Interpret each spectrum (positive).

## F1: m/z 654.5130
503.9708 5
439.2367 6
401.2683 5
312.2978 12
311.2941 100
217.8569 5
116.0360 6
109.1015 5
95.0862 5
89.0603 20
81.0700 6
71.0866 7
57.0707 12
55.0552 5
By mass alone: 109.1015 C8H13+, 89.0603 C4H9O2+, 81.0700 C6H9+, 57.0707 C4H9+. Commonly read as 89.0603 (polyethylene glycol unit), though other structures fit. No formula scored well. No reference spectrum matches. It comes off at 17.0 min.

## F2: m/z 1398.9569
159.1169 35 [C12H15+]
147.1167 38 [C11H15+]
145.1013 46 [C11H13+]
143.0854 26 [C11H11+]
135.1171 38 [C10H15+]
133.1011 49 [C10H13+]
131.0858 35 [C10H11+]
123.0808 75 [C8H11O+]
121.1014 52 [C9H13+]
119.0860 61 [C9H11+]
109.1015 53 [C8H13+]
107.0859 100 [C8H11+]
105.0703 79 [C8H9+]
97.0655 40 [C6H9O+]
Best ion formula, uncertain: C76H136NO21+. Another ion of the same compound would help confirm this. Confidence 0.73. It comes off at 17.0 min.

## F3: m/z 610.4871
312.2972 23
311.2943 100 [C20H39O2+]
98.9846 9
96.8698 2
95.0860 9 [C7H11+]
92.1135 5
89.0604 14
85.1017 5 [C6H13+]
81.0706 5 [C6H9+]
71.0863 9 [C5H11+]
69.0710 3
67.0550 3
57.0708 13 [C4H9+]
Tentatively CCCCCCCCCCCCCCCCCC(=O)OCCOCCOCCOCCOCCOCCOCCO or a related isomer (C32H64O9, [M+NH4]+). Confidence 0.67. It comes off at 17.1 min.
Ranked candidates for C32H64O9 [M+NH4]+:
- 67% CCCCCCCCCCCCCCCCCC(=O)OCCOCCOCCOCCOCCOCCOCCO
- 33% none of these

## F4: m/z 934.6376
770.3304 7
530.0325 8
515.7716 6
283.3117 7
220.1772 8
219.1743 49 [C15H23O+]
205.1242 6
164.1153 8
163.1117 100 [C11H15O+]
149.0596 29 [C9H9O2+]
107.0497 48 [C7H7O+]
92.1128 10
83.0498 26 [C5H7O+]
Tentatively CC(C)(C)c1cc(CCC(=O)OCC(CO)(COC(=O)CCc2cc(C(C)(C)C)c(O)c(C(C)(C)C)c2)COC(=O)CCc2cc(C(C)(C)C)c(O)c(C(C)(C)C)c2)cc(C(C)(C)C)c1O or a related isomer (C56H84O10, [M+NH4]+). Likely class: Benzene and substituted derivatives. Confidence 0.52. It comes off at 17.9 min.
Ranked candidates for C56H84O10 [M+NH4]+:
- 35% CC(C)(C)c1cc(CCC(=O)OCC(CO)(COC(=O)CCc2cc(C(C)(C)C)c(O)c(C(C)(C)C)c2)COC(=O)CCc2cc(C(C)(C)C)c(O)c(C(C)(C)C)c2)cc(C(C)(C)C)c1O
- 65% none of these

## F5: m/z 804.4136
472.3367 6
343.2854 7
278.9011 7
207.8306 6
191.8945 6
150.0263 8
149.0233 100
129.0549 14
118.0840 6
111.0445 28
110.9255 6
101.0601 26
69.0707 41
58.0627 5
By mass alone: 111.0445 C6H7O2+, 101.0601 C5H9O2+, 69.0707 C5H9+. No formula scored well. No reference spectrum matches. It comes off at 18.2 min.

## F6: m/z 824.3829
283.2621 2
235.0960 4
167.0334 2
166.9733 2
150.0267 11
149.0234 100 [C8H5O3+]
69.0706 20 [C5H9+]
67.0552 2
Best ion formula, uncertain: C44H58NO14+. A better scan would help confirm this. Confidence 0.73. It comes off at 18.3 min.

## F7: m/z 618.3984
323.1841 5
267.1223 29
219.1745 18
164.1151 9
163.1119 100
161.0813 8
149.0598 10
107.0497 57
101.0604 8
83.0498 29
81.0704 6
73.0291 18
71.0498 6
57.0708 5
By mass alone: 107.0497 C7H7O+, 101.0604 C5H9O2+, 83.0498 C5H7O+, 81.0704 C6H9+, 73.0291 C3H5O2+, 71.0498 C4H7O+, 57.0708 C4H9+. No formula scored well. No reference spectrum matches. It comes off at 18.4 min.

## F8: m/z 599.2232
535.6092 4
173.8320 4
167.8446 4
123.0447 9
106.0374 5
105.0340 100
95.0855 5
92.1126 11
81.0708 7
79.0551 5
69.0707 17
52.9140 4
By mass alone: 123.0447 C7H7O2+, 95.0855 C7H11+, 81.0708 C6H9+, 69.0707 C5H9+. Ranked ion formulas (unconfirmed): C30H35N2O11+ 0.24. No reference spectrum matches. It comes off at 18.7 min.

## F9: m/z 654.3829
340.3666 5
215.1276 20
191.1066 68 [C12H15O2+]
151.1114 6 [C10H15O+]
147.0655 8 [C6H11O4+]
141.9005 5
129.0552 47 [C6H9O3+]
123.0443 19 [C7H7O2+]
111.0444 67 [C6H7O2+]
105.0339 100 [C7H5O+]
101.0602 42 [C5H9O2+]
83.0498 26 [C5H7O+]
69.0707 83 [C5H9+]
67.0551 6 [C5H7+]
Best ion formula, uncertain: C34H56NO11+. Confidence 0.51. It comes off at 18.9 min.

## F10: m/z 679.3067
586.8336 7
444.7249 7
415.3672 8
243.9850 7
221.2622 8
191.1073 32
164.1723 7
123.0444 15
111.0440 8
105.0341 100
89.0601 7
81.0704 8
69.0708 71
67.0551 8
By mass alone: 123.0444 C7H7O2+, 89.0601 C4H9O2+, 81.0704 C6H9+, 69.0708 C5H9+, 67.0551 C5H7+. No formula scored well. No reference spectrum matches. It comes off at 19.0 min.

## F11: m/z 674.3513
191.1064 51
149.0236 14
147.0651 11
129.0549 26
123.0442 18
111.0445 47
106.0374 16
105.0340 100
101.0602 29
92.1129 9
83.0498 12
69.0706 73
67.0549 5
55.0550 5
By mass alone: 111.0445 C6H7O2+, 101.0602 C5H9O2+, 83.0498 C5H7O+, 69.0706 C5H9+, 67.0549 C5H7+, 55.0550 C4H7+. No formula scored well. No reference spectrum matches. It comes off at 19.0 min.

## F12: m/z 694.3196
235.0961 5
192.1099 4
191.1068 22 [C12H15O2+]
150.0267 10
149.0234 100 [C8H5O3+]
123.0444 11 [C7H7O2+]
121.0287 2
106.0373 6
105.0340 60 [C7H5O+]
95.0498 2
87.0811 2
70.0741 2
69.0707 41 [C5H9+]
59.0499 3
C38H48NO11+; most likely C38H44O11 as [M+NH4]+. No structure assigned. A better scan would help confirm this. Confidence 0.71. It comes off at 19.1 min.

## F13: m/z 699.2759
658.7469 3
613.3316 3
578.0124 3
361.1612 3
192.1094 3
191.1069 31 [C12H15O2+]
150.0268 5
149.0235 60 [C8H5O3+]
123.0443 13 [C7H7O2+]
106.0372 9
105.0340 100 [C7H5O+]
103.8811 2
95.0495 3
69.0707 35 [C5H9+]
Best ion formula, uncertain: C38H44NaO11+. Another ion of the same compound would help confirm this. Confidence 0.69. It comes off at 19.1 min.

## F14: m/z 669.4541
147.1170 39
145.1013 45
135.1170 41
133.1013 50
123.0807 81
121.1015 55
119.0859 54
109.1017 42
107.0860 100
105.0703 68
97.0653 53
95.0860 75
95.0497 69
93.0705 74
By mass alone: 147.1170 C11H15+, 145.1013 C11H13+, 135.1170 C10H15+, 133.1013 C10H13+, 123.0807 C8H11O+, 121.1015 C9H13+, 119.0859 C9H11+, 109.1017 C8H13+, 107.0860 C8H11+, 105.0703 C8H9+, 97.0653 C6H9O+, 95.0860 C7H11+, 95.0497 C6H7O+, 93.0705 C7H9+. Ranked ion formulas (unconfirmed): C37H65O10+ 0.22. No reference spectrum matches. It comes off at 19.3 min.

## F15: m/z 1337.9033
147.1171 39 [C11H15+]
145.1012 48 [C11H13+]
135.1175 38 [C10H15+]
133.1013 51 [C10H13+]
123.0806 80 [C8H11O+]
121.1013 56 [C9H13+]
119.0858 72 [C9H11+]
109.1017 50 [C8H13+]
107.0860 100 [C8H11+]
105.0705 86 [C8H9+]
97.0655 59 [C6H9O+]
95.0860 77 [C7H11+]
95.0497 81 [C6H7O+]
93.0705 91 [C7H9+]
Best ion formula, uncertain: C74H129O20+. Confidence 0.54. It comes off at 19.4 min.
Ranked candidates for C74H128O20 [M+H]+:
- 14% Misakinolide A, COC1CC(C)OC(CCC(C)C(O)C(C)C2OC(=O)C(C)=CCC(O)CC3C=CCC(CC(OC)C(C)C(O)CC(O)C(C)C(C(C)C(O)C(C)CCC4CC(OC)CC(C)O4)OC(=O)C(C)=CCC(O)CC4C=CCC(CC(OC)C(C)C(O)CC(O)C2C)O4)O3)C1
- 86% none of these

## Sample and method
Source: Theonella swinhoei
Mass spectrometer: Q Exactive
Preparation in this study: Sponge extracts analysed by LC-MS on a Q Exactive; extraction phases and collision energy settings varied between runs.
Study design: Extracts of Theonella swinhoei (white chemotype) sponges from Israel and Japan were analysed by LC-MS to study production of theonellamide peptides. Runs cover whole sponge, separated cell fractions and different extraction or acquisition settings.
Sample metadata: material: sponge tissue
Project: Theonella swinhoei (white chemotype)
